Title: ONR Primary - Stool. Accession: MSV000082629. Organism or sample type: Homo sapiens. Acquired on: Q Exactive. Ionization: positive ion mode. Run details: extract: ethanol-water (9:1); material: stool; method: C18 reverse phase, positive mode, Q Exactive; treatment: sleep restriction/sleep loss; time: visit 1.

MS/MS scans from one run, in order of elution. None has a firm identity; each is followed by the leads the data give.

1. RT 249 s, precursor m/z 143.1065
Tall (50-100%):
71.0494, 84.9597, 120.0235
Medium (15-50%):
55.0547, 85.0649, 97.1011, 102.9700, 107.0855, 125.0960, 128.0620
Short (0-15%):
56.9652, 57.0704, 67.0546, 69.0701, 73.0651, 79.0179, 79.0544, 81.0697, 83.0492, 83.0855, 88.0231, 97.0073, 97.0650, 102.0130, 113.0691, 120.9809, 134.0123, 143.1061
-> Ion formula C8H15O2+; adduct and structure open.
Peak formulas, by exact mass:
  143.1061 = C8H15O2+ precursor
  125.0960 = C8H13O+ (H2O lost)
  107.0855 = C8H11+ (2 H2O lost)
  97.1011 = C7H13+ (CH2O2 lost)
  97.0650 = C6H9O+ (C2H6O lost)
  85.0649 = C5H9O+ (C3H6O lost)
  83.0855 = C6H11+ (C2H4O2 lost)
  83.0492 = C5H7O+ (C3H8O lost)
  79.0544 = C6H7+ (C2H8O2 lost)
  73.0651 = C4H9O+ (C4H6O lost)
  71.0494 = C4H7O+ (C4H8O lost)
  57.0704 = C4H9+ (C4H6O2 lost)
  55.0547 = C4H7+ (C4H8O2 lost)

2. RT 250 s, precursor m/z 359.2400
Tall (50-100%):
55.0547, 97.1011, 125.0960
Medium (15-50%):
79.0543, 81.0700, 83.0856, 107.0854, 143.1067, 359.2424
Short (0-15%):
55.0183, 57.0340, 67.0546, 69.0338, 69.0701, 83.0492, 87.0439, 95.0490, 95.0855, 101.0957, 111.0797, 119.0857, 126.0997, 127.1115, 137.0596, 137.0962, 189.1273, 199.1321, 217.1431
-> Small ions: 143.1067 C8H15O2+, 125.0960 C8H13O+, 107.0854 C8H11+, 97.1011 C7H13+, 83.0856 C6H11+, 81.0700 C6H9+, 79.0543 C6H7+, 69.0701 C5H9+, 69.0338 C4H5O+, 67.0546 C5H7+, 55.0547 C4H7+. Candidate ion formulas, none certain: C17H36NaO6+, score 0.14.

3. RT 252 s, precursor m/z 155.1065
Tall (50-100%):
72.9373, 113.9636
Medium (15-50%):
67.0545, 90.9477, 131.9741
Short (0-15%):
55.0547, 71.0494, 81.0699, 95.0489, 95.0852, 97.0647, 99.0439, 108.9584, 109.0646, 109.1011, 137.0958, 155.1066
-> C9H15O2+; most likely C9H14O2 as [M+H]+. No structure assigned. Some main peaks are unassigned, so the spectrum may be mixed.

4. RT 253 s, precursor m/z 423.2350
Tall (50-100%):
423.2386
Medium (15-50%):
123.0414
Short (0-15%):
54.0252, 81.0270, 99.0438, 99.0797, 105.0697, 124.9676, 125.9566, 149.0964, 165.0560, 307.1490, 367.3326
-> Small ions: 149.0964 C10H13O+, 105.0697 C8H9+, 99.0438 C5H7O2+.

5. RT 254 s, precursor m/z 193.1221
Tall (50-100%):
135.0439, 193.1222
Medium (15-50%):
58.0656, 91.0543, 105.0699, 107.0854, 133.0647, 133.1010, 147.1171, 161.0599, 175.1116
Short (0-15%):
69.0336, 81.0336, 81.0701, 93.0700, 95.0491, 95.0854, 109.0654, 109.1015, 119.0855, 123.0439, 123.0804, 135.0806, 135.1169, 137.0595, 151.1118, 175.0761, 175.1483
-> C12H17O2+; most likely C12H16O2 as [M+H]+. No structure assigned.
Peak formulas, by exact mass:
  193.1222 = C12H17O2+ precursor
  175.1116 = C12H15O+ (H2O lost)
  151.1118 = C10H15O+ (C2H2O lost)
  147.1171 = C11H15+ (CH2O2 lost)
  137.0595 = C8H9O2+ (C4H8 lost)
  135.1169 = C10H15+ (C2H2O2 lost)
  135.0806 = C9H11O+ (C3H6O lost)
  135.0439 = C8H7O2+ (C4H10 lost)
  133.1010 = C10H13+ (C2H4O2 lost)
  133.0647 = C9H9O+ (C3H8O lost)
  123.0804 = C8H11O+ (C4H6O lost)
  123.0439 = C7H7O2+ (C5H10 lost)
  119.0855 = C9H11+ (C3H6O2 lost)
  109.1015 = C8H13+ (C4H4O2 lost)
  109.0654 = C7H9O+ (C5H8O lost)
  107.0854 = C8H11+ (C4H6O2 lost)
  105.0699 = C8H9+ (C4H8O2 lost)
  95.0854 = C7H11+ (C5H6O2 lost)
  95.0491 = C6H7O+ (C6H10O lost)
  93.0700 = C7H9+
  91.0543 = C7H7+
  81.0701 = C6H9+
  81.0336 = C5H5O+
  69.0336 = C4H5O+

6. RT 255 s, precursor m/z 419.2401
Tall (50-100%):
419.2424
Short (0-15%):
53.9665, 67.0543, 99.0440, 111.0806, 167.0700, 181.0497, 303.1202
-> Best ion formula, uncertain: C22H36NaO6+.
Peak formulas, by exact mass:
  419.2424 = C22H36NaO6+ precursor
  303.1202 = C15H20NaO5+
  181.0497 = C9H9O4+
  167.0700 = C9H11O3+
  111.0806 = C7H11O+
  99.0440 = C5H7O2+
  67.0543 = C5H7+

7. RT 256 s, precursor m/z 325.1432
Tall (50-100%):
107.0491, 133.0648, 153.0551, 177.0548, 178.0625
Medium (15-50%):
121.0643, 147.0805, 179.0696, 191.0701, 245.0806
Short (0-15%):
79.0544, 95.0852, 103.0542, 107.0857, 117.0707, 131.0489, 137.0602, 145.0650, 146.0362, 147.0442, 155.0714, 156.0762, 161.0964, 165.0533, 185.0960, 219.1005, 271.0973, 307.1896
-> Candidate ion formulas, none certain: C20H21O4+, score 0.89. Assuming C20H21O4+: main product ions: 245.0806 C14H13O4+, 219.1005 C13H15O3+, 191.0701 C11H11O3+, 185.0960 C13H13O+, 179.0696 C10H11O3+, 177.0548 C10H9O3+, 161.0964 C11H13O+, 153.0551 C8H9O3+, 147.0805 C10H11O+, 147.0442 C9H7O2+, 145.0650 C10H9O+, 137.0602 C8H9O2+, 133.0648 C9H9O+, 131.0489 C9H7O+, 121.0643 C8H9O+, 117.0707 C9H9+, 107.0857 C8H11+, 107.0491 C7H7O+, 103.0542 C8H7+, 95.0852 C7H11+, 79.0544 C6H7+.

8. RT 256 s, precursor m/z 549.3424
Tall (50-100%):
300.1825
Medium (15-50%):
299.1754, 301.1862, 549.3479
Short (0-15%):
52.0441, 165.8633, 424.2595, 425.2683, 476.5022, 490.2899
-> C32H45N4O4+; most likely C32H44N4O4 as [M+H]+. No structure assigned. Likely class: Tetrapyrroles and derivatives. This scan alone may not settle the call.
Peak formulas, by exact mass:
  549.3479 = C32H45N4O4+ precursor
  425.2683 = C27H37O4+
  424.2595 = C25H34N3O3+
  300.1825 = C18H24N2O2+•
  299.1754 = C18H23N2O2+
